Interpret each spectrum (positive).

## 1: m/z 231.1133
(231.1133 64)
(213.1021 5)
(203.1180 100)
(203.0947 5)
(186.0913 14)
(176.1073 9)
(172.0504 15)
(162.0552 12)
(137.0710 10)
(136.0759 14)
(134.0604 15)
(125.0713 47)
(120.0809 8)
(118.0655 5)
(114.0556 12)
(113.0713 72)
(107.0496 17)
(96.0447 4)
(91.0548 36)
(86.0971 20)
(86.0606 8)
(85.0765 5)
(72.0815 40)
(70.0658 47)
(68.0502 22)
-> Fragments: 203.1180 C12H15N2O+, 113.0713 C5H9N2O+, 70.0658 C4H8N+. Best ion formula, uncertain: C13H15N2O2+. Possibly formed in the source. Estimated probability 0.56. tR 49 s.

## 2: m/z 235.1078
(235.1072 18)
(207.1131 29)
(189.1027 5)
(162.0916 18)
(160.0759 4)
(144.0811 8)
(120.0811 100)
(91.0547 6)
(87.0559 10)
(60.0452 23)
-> Tentatively CYCLO(-PHE-SER), O=C1NC(Cc2ccccc2)C(=O)NC1CO or a related isomer (C12H14N2O3, [M+H]+). Class: Carboxylic acids and derivatives. Estimated probability 0.62. tR 53 s.
Ranked candidates: CYCLO(-PHE-SER), O=C1NC(Cc2ccccc2)C(=O)NC1CO as [M+H]+: 62%; Ser-phe, NC(CO)C(=O)NC(Cc1ccccc1)C(=O)O as [M+H-H2O]+: 6%; other: 32%

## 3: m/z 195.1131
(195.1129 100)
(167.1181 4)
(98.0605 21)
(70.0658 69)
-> Likely O=C1C2CCCN2C(=O)C2CCCN12 or a close isomer (C10H14N2O2, [M+H]+). Estimated probability 0.74. tR 53 s.
Ranked candidates for C10H14N2O2 [M+H]+: O=C1C2CCCN2C(=O)C2CCCN12: 74%; other: 26%

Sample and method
Sample origin: Bacillus subtilis
Treatment: sulfamethoxazole
Dataset: ChemProp2-Xenobiotic Metabolism
Repository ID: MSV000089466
